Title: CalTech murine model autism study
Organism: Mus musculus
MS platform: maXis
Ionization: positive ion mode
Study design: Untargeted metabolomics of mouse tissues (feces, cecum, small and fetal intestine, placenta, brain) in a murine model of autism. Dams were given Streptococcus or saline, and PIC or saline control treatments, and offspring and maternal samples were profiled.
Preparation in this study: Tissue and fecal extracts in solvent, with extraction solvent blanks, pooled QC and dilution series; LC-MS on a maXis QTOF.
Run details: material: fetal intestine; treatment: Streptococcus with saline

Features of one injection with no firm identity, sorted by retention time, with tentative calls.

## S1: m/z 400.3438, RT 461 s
Vs (> 60 %): 400.343 [C23H46NO4+ precursor]
S (25–60 %): 85.028 [C4H5O2+]
W (≤ 5 %): 84.954 / 139.153 / 149.130 / 151.042 / 162.107 / 171.044 / 184.072 / 197.971 / 219.869 / 223.966 / 229.086 / 239.236 [C16H31O+ loss of C7H15NO3] / 240.010 / 256.925 / 261.142 / 272.258 [C16H34NO2+ loss of C7H12O2] / 293.888 / 312.991 / 329.196 / 331.233 / 341.273 / 342.273 / 346.010 / 346.897 / 354.978 / 362.019 / 371.922 / 378.019 / 380.009 / 380.314 / 381.043 / 381.672 / 398.343 / 398.737
Result: Composition C23H46NO4+; not identified further. Likely class: Fatty Acyls. This scan alone may not settle the call.

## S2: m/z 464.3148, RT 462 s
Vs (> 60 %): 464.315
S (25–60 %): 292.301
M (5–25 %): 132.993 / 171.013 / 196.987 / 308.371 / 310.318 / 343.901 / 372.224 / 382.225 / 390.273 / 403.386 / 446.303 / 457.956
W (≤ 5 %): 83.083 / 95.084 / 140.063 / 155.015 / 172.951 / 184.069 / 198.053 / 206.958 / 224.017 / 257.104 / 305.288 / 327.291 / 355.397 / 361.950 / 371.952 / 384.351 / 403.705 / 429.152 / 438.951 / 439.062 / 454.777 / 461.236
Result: Composition C23H47NO6P+; not identified further. This scan alone may not settle the call.

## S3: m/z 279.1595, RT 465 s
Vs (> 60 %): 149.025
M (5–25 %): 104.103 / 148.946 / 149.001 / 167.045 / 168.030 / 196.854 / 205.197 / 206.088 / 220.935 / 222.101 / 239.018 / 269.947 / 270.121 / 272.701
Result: Composition C16H23O4+; not identified further. This scan alone may not settle the call. Much of the strong signal is not assigned to this ion.

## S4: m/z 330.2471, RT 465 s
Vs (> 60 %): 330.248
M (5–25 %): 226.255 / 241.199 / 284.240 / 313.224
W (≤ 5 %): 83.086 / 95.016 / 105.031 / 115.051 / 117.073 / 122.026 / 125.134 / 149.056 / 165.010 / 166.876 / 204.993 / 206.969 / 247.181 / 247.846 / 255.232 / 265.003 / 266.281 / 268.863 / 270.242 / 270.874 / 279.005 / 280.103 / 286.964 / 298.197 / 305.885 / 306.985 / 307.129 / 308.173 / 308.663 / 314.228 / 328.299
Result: Mass differences fit CH2O2 to 284.240. By mass alone: 83.086 C6H11+.

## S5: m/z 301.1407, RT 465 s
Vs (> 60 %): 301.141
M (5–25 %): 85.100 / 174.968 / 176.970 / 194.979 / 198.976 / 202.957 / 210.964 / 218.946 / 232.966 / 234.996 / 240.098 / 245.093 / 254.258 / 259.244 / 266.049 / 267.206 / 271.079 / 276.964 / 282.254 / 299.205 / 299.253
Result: Tentative composition C16H22NaO4+. This scan alone may not settle the call.

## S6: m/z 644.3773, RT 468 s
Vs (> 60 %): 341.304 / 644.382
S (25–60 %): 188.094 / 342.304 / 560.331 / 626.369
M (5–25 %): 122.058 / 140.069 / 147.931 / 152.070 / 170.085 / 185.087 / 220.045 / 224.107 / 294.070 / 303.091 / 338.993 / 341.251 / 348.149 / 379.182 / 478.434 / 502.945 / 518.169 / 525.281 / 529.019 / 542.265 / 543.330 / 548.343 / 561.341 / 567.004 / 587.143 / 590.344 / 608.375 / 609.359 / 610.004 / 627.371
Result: By mass alone: 152.070 C8H10NO2+.

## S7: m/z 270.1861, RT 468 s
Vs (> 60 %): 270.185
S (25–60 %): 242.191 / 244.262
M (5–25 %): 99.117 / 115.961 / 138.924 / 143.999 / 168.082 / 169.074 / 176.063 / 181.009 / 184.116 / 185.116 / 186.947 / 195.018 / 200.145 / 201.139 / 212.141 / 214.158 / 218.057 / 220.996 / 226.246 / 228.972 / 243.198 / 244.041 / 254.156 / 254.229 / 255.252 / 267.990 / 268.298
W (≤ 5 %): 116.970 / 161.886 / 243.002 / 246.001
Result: Tentative composition C18H24NO+. This scan alone may not settle the call.

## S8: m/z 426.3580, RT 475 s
Vs (> 60 %): 426.361
M (5–25 %): 85.029
W (≤ 5 %): 83.084 / 84.091 / 86.034 / 111.121 / 121.101 / 129.088 / 133.995 / 136.926 / 144.101 / 154.940 / 157.052 / 169.023 / 195.167 / 209.193 / 210.938 / 213.107 / 228.983 / 229.998 / 237.966 / 241.139 / 253.126 / 269.174 / 312.882 / 350.955 / 357.254 / 363.198 / 365.229 / 367.216 / 367.279 / 379.234 / 380.874 / 387.262 / 398.919 / 424.766
Result: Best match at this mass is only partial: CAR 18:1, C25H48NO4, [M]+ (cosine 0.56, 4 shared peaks). Ranked ion formulas (unconfirmed): C25H48NO4+ (28% of fragment height). By mass alone: 121.101 C9H13+, 85.029 C4H5O2+.

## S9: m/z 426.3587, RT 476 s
Vs (> 60 %): 426.358 [C25H48NO4+ precursor]
M (5–25 %): 85.028 [C4H5O2+]
W (≤ 5 %): 81.035 / 86.028 / 98.984 / 122.105 / 144.099 / 154.131 / 167.139 / 181.977 / 191.181 / 196.173 / 222.887 / 223.092 / 223.980 / 232.828 / 241.118 / 247.239 / 255.864 / 265.258 / 288.915 / 292.820 / 297.946 / 307.196 / 323.224 / 337.191 / 364.383 / 367.275 / 368.941 / 371.978 / 384.206 / 385.015 / 391.326 / 393.455 / 409.042 / 423.772
Result: Tentative composition C25H48NO4+. Likely class: Fatty Acyls.

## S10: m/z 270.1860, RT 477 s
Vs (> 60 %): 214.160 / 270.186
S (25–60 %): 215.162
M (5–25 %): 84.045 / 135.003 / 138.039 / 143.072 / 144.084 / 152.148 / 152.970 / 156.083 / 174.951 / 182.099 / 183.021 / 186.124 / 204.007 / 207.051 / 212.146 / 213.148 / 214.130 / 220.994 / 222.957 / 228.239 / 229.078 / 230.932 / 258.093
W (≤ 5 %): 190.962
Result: Composition C18H24NO+; not identified further. This scan alone may not settle the call.

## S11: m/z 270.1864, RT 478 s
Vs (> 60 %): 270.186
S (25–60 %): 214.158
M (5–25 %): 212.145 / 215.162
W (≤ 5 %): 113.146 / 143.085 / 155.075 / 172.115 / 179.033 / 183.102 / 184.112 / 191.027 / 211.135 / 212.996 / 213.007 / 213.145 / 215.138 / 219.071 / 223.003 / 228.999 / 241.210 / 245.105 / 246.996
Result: Ranked ion formulas (unconfirmed): C18H24NO+ (29% of fragment height). By mass alone: 143.085 C11H11+.

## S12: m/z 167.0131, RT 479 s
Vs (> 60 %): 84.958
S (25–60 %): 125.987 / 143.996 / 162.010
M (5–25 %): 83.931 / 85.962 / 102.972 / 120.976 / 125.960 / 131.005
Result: Reads as inorganic or metal-containing ion.

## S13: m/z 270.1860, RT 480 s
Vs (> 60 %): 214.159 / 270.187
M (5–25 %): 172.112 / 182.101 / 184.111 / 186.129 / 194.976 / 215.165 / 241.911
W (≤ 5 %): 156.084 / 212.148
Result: Ranked ion formulas (unconfirmed): C18H24NO+ (45% of fragment height). The first would be C18H23NO as [M+H]+. If C18H24NO+: main product ions: 214.159 C15H20N+, 184.111 C13H14N+, 172.112 C12H14N+.

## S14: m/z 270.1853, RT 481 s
Vs (> 60 %): 214.159 [C15H20N+ loss of C3H4O] / 270.185 [C18H24NO+ precursor]
M (5–25 %): 123.121 / 144.068 / 172.115 / 180.988 / 184.114 / 186.127 [C13H16N+ loss of C5H8O] / 210.969 / 215.158 / 226.867 / 243.036 / 251.211 / 255.248 / 256.222
W (≤ 5 %): 111.104
Result: Likely formula C18H23NO ([M+H]+, ion C18H24NO+). This scan alone may not settle the call.

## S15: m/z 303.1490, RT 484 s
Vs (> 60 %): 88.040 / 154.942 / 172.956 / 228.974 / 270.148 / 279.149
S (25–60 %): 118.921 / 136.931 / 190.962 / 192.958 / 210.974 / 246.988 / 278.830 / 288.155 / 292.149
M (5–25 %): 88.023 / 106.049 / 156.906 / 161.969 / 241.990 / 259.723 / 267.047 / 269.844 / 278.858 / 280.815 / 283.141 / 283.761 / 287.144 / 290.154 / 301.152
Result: Mass differences fit HF to 283.141. By mass alone: 106.049 C3H8NO3+.

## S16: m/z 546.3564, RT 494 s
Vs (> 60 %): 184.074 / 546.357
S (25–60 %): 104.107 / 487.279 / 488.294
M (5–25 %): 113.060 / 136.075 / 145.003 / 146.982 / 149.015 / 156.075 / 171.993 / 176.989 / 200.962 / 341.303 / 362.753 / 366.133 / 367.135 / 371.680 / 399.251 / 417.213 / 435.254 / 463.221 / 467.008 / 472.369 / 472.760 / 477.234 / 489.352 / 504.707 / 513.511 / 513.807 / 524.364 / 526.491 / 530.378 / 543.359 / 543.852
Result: Tentative composition C28H53NO7P+.
